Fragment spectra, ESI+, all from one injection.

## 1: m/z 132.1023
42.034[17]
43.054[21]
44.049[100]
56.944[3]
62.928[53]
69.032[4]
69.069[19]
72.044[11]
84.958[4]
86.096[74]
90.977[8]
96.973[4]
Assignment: Tentatively Leucine, CC(C)CC(N)C(=O)O or a related isomer (C6H13NO2, [M+H]+). Likely class: Carboxylic acids and derivatives. Elutes at 1.4 min.
Fragment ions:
42.034: C2H4N+ (C4H10O2 lost)
43.054: C3H7+ (C3H7NO2 lost)
44.049: C2H6N+ (C4H8O2 lost)
69.069: C5H9+ (CH5NO2 lost)
72.044: C3H6NO+ (C3H8O lost)
86.096: C5H12N+ (CH2O2 lost)
Structure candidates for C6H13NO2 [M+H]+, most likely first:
Leucine, CC(C)CC(N)C(=O)O, p=0.63
something else, p=0.37

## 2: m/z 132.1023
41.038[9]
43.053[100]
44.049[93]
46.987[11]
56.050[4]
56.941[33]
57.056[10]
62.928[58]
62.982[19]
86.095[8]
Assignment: Tentatively Leucine, CC(C)CC(N)C(=O)O or a related isomer (C6H13NO2, [M+H]+). Likely class: Carboxylic acids and derivatives. Elutes at 1.4 min.
Fragment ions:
41.038: C3H5+ (C3H9NO2 lost)
43.053: C3H7+ (C3H7NO2 lost)
44.049: C2H6N+ (C4H8O2 lost)
56.050: C3H6N+ (C3H8O2 lost)
Structure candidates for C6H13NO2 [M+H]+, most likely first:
Leucine, CC(C)CC(N)C(=O)O, p=0.63
something else, p=0.37

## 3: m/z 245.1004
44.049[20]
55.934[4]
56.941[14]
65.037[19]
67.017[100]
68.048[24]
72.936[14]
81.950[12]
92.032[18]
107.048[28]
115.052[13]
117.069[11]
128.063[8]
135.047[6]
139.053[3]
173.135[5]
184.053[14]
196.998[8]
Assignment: Losses from the precursor: C6H12O6 to 65.037. Low-mass fragments fit 117.069 C9H9+, 44.049 C2H6N+. No confident formula. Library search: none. Elutes at 1.4 min.

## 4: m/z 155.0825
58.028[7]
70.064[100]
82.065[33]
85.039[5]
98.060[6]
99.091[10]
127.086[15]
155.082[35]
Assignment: Likely Cyclo-prolylglycine, O=C1NCC(=O)N2CCCC12 or a close isomer (C7H10N2O2, [M+H]+). Likely class: Carboxylic acids and derivatives. Elutes at 1.4 min.
Fragment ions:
58.028: C2H4NO+ (C5H7NO lost)
70.064: C4H8N+ (C3H3NO2 lost)
82.065: C5H8N+ (C2H3NO2 lost)
85.039: C3H5N2O+ (C4H6O lost)
98.060: C5H8NO+ (C2H3NO lost)
99.091: C5H11N2+ (C2O2 lost)
127.086: C6H11N2O+ (CO lost)
155.082: C7H11N2O2+ (precursor)
Structure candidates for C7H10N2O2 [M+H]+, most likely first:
Cyclo-prolylglycine, O=C1NCC(=O)N2CCCC12, p=0.90
something else, p=0.10

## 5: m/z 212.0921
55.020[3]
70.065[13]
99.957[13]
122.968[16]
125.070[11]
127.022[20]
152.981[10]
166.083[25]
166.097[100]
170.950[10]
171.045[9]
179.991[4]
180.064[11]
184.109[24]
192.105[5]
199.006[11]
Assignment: Ion formula probably C10H14NO4+. Elutes at 1.4 min.

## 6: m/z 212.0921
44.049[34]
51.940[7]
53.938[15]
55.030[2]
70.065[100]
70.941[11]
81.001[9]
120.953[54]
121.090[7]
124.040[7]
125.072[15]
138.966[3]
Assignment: Ion formula probably C10H14NO4+. Elutes at 1.4 min.
Fragment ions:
44.049: C2H6N+ (C8H8O4 lost)
70.065: C4H8N+ (C6H6O4 lost)
124.040: C6H6NO2+ (C4H8O2 lost)

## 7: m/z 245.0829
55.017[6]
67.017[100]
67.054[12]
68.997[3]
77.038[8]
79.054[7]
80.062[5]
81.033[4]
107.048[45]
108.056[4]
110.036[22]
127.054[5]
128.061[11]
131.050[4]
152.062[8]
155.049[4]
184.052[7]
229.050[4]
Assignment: Tentatively piceatannol, Oc1cc(O)cc(C=Cc2ccc(O)c(O)c2)c1 or a related isomer (C14H12O4, [M+H]+). Elutes at 1.4 min.
Fragment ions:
55.017: C3H3O+ (C11H10O3 lost)
67.017: C4H3O+ (C10H10O3 lost)
67.054: C5H7+ (C9H6O4 lost)
77.038: C6H5+ (C8H8O4 lost)
79.054: C6H7+ (C8H6O4 lost)
107.048: C7H7O+ (C7H6O3 lost)
110.036: C6H6O2+•
127.054: C10H7+ (C4H6O4 lost)
128.061: C10H8+•
Structure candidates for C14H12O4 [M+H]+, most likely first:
Oxyresveratrol, Oc1cc(O)cc(C=Cc2ccc(O)cc2O)c1, p=0.30
piceatannol, Oc1cc(O)cc(C=Cc2ccc(O)c(O)c2)c1, p=0.23
Gnetol, Oc1cc(O)cc(C=Cc2c(O)cccc2O)c1, p=0.15
something else, p=0.32

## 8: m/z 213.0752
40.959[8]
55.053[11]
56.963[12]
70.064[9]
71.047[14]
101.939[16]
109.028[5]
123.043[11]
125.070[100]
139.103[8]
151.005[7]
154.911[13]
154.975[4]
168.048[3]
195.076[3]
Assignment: Ion formula probably C8H14NaO5+. This scan alone may not settle the call. Much of the strong signal is not assigned to this ion. Elutes at 1.4 min.

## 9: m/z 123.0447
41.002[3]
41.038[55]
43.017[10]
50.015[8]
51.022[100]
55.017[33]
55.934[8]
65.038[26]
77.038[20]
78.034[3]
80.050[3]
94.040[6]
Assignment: Ion formula probably C7H7O2+. This scan alone may not settle the call. Elutes at 1.5 min.
Fragment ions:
41.038: C3H5+ (C4H2O2 lost)
43.017: C2H3O+ (C5H4O lost)
51.022: C4H3+ (C3H4O2 lost)
55.017: C3H3O+ (C4H4O lost)
65.038: C5H5+ (C2H2O2 lost)
77.038: C6H5+ (CH2O2 lost)

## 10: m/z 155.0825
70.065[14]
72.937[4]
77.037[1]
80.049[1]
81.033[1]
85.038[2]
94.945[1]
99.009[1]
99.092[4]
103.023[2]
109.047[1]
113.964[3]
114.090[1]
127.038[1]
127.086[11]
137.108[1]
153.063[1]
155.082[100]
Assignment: Likely Cyclo-prolylglycine, O=C1NCC(=O)N2CCCC12 or a close isomer (C7H10N2O2, [M+H]+). Likely class: Carboxylic acids and derivatives. Elutes at 1.5 min.
Fragment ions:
70.065: C4H8N+ (C3H3NO2 lost)
77.037: C6H5+ (CH6N2O2 lost)
80.049: C5H6N+ (C2H5NO2 lost)
81.033: C5H5O+ (C2H6N2O lost)
85.038: C3H5N2O+ (C4H6O lost)
99.092: C5H11N2+ (C2O2 lost)
127.086: C6H11N2O+ (CO lost)
155.082: C7H11N2O2+ (precursor)
Structure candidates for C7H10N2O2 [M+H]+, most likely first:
Cyclo-prolylglycine, O=C1NCC(=O)N2CCCC12, p=0.85
something else, p=0.15

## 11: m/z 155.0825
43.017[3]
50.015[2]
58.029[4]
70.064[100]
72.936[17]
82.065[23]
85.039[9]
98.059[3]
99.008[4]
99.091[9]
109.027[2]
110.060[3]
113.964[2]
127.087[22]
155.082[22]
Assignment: Likely Cyclo-prolylglycine, O=C1NCC(=O)N2CCCC12 or a close isomer (C7H10N2O2, [M+H]+). Likely class: Carboxylic acids and derivatives. Elutes at 1.5 min.
Fragment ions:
70.064: C4H8N+ (C3H3NO2 lost)
82.065: C5H8N+ (C2H3NO2 lost)
85.039: C3H5N2O+ (C4H6O lost)
99.091: C5H11N2+ (C2O2 lost)
127.087: C6H11N2O+ (CO lost)
155.082: C7H11N2O2+ (precursor)
Structure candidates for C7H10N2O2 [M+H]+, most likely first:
Cyclo-prolylglycine, O=C1NCC(=O)N2CCCC12, p=0.89
something else, p=0.11

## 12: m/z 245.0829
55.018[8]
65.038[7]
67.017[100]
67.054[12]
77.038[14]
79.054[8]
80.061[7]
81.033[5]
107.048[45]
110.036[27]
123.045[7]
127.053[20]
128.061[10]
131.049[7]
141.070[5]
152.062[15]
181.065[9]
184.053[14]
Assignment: Tentatively piceatannol, Oc1cc(O)cc(C=Cc2ccc(O)c(O)c2)c1 or a related isomer (C14H12O4, [M+H]+). Elutes at 1.5 min.
Fragment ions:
55.018: C3H3O+ (C11H10O3 lost)
65.038: C5H5+ (C9H8O4 lost)
67.017: C4H3O+ (C10H10O3 lost)
67.054: C5H7+ (C9H6O4 lost)
77.038: C6H5+ (C8H8O4 lost)
79.054: C6H7+ (C8H6O4 lost)
81.033: C5H5O+ (C9H8O3 lost)
107.048: C7H7O+ (C7H6O3 lost)
110.036: C6H6O2+•
127.053: C10H7+ (C4H6O4 lost)
128.061: C10H8+•
131.049: C9H7O+ (C5H6O3 lost)
141.070: C11H9+ (C3H4O4 lost)
152.062: C12H8+•
181.065: C13H9O+ (CH2O2 + H2O lost)
Structure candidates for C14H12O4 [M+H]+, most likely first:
Oxyresveratrol, Oc1cc(O)cc(C=Cc2ccc(O)cc2O)c1, p=0.30
piceatannol, Oc1cc(O)cc(C=Cc2ccc(O)c(O)c2)c1, p=0.23
Gnetol, Oc1cc(O)cc(C=Cc2c(O)cccc2O)c1, p=0.15
something else, p=0.32

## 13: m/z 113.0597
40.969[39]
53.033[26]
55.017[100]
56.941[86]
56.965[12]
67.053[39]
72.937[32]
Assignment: Ion formula C6H9O2+; adduct and structure open. This scan alone may not settle the call. Elutes at 1.5 min.

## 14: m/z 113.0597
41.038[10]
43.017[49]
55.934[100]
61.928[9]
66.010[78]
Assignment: Ion formula probably C6H9O2+. Elutes at 1.5 min.
Fragment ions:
41.038: C3H5+ (C3H4O2 lost)
43.017: C2H3O+ (C4H6O lost)
66.010: C4H2O+•

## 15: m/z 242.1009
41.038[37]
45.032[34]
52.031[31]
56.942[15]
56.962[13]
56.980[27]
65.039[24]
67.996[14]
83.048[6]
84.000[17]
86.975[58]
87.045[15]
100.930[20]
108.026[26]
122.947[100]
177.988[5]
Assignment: Ion formula C9H17NNaO5+; adduct and structure open. This scan alone may not settle the call. Much of the strong signal is not assigned to this ion. Elutes at 1.5 min.

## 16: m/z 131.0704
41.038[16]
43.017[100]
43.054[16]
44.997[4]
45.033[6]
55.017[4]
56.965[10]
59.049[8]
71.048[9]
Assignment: Likely Mevalolactone, CC1(O)CCOC(=O)C1 (C6H10O3, [M+H]+). Likely class: Lactones. Elutes at 1.5 min.
Fragment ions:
41.038: C3H5+ (C3H6O3 lost)
43.017: C2H3O+ (C4H8O2 lost)
43.054: C3H7+ (C3H4O3 lost)
45.033: C2H5O+ (C4H6O2 lost)
59.049: C3H7O+ (C3H4O2 lost)
71.048: C4H7O+ (C2H4O2 lost)
Structure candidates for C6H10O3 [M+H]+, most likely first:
Mevalolactone, CC1(O)CCOC(=O)C1, p=0.75
3-oxobutan-2-yl acetate, CC(=O)OC(C)C(C)=O, p=0.06
3-Oxohexanoic acid, CCCC(=O)CC(=O)O, p=0.05
something else, p=0.14

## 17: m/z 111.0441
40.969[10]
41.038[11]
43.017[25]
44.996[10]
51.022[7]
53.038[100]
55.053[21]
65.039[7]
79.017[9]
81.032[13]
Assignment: Likely 5-Methylfurfural, Cc1ccc(C=O)o1 (C6H6O2, [M+H]+). Likely class: Organooxygen compounds. Elutes at 1.5 min.
Fragment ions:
41.038: C3H5+ (C3H2O2 lost)
51.022: C4H3+ (C2H4O2 lost)
53.038: C4H5+ (C2H2O2 lost)
55.053: C4H7+ (C2O2 lost)
65.039: C5H5+ (CH2O2 lost)
79.017: C5H3O+ (CH4O lost)
Structure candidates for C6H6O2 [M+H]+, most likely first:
5-Methylfurfural, Cc1ccc(C=O)o1, p=0.74
something else, p=0.26

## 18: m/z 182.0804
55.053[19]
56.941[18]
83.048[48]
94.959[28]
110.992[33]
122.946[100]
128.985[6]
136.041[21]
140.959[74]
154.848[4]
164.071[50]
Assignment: Ion formula probably C7H13NNaO3+. Another ion of the same compound would help confirm this. Much of the strong signal is not assigned to this ion. Elutes at 1.5 min.

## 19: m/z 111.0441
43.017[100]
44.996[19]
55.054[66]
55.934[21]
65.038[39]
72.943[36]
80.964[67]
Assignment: Likely formula C6H6O2 ([M+H]+, ion C6H7O2+). Elutes at 1.6 min.
Fragment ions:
43.017: C2H3O+ (C4H4O lost)
44.996: CHO2+ (C5H6 lost)
55.054: C4H7+ (C2O2 lost)
65.038: C5H5+ (CH2O2 lost)

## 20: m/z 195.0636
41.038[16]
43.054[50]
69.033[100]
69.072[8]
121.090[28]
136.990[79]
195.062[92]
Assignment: Ion formula probably C8H12NaO4+. This scan alone may not settle the call. Elutes at 1.6 min.
Fragment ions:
41.038: C3H5+ (C5H7NaO4 lost)
43.054: C3H7+ (C5H5NaO4 lost)
69.033: C4H5O+ (C4H7NaO3 lost)
195.062: C8H12NaO4+ (precursor)
Structure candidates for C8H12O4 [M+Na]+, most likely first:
1,4-Cyclohexanedicarboxylic acid, O=C(O)C1CCC(C(=O)O)CC1, p=0.19
something else, p=0.81

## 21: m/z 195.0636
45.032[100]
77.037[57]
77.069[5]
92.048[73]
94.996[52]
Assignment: Ion formula probably C8H12NaO4+. This scan alone may not settle the call. Elutes at 1.6 min.
Fragment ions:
45.032: C2H5O+ (C6H7NaO3 lost)
Structure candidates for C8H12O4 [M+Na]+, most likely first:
1,4-Cyclohexanedicarboxylic acid, O=C(O)C1CCC(C(=O)O)CC1, p=0.19
something else, p=0.81

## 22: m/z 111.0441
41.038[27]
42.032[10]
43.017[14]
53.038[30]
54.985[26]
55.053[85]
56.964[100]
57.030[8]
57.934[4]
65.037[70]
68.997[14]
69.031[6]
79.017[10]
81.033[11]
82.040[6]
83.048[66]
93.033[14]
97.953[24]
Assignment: Likely formula C6H6O2 ([M+H]+, ion C6H7O2+). Elutes at 1.6 min.
Fragment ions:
41.038: C3H5+ (C3H2O2 lost)
43.017: C2H3O+ (C4H4O lost)
53.038: C4H5+ (C2H2O2 lost)
55.053: C4H7+ (C2O2 lost)
65.037: C5H5+ (CH2O2 lost)
68.997: C3HO2+ (C3H6 lost)
79.017: C5H3O+ (CH4O lost)
81.033: C5H5O+ (CH2O lost)
83.048: C5H7O+ (CO lost)
93.033: C6H5O+ (H2O lost)

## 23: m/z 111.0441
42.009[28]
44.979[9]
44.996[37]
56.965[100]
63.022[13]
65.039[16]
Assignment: Likely formula C6H6O2 ([M+H]+, ion C6H7O2+). Much of the strong signal is not assigned to this ion. Elutes at 1.6 min.

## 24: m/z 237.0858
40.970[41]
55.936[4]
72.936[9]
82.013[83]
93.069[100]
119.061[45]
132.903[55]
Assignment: Ion formula probably C9H14N2NaO4+. Another ion of the same compound would help confirm this. Elutes at 1.6 min.
Fragment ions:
93.069: C7H9+ (C2H5N2NaO4 lost)
119.061: C7H7N2+ (C2H7NaO4 lost)

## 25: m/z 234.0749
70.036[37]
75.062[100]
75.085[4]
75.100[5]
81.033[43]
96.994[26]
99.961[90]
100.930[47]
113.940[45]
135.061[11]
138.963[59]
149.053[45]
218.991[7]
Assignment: Ion formula C10H13NNaO4+; adduct and structure open. Another ion of the same compound would help confirm this. Much of the strong signal is not assigned to this ion. Elutes at 1.6 min.

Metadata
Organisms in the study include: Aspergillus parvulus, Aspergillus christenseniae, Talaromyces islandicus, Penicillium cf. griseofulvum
Instrument: 6545 Q-TOF LC/MS
Dataset: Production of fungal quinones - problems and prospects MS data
Tags: Penicillium, quinones, toluquinone, terreic acid, anthraquinones
